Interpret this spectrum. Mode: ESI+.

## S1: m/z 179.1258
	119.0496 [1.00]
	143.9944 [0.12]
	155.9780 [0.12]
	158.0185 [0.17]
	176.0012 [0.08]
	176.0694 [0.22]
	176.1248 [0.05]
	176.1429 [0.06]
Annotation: Ion formula probably C11H16NO+. What was isolated is the M+1 isotope of that ion. Estimated probability 0.80. Retention 1.7 min.

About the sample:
MS platform: maXis
Run type: pooled QC
Dataset: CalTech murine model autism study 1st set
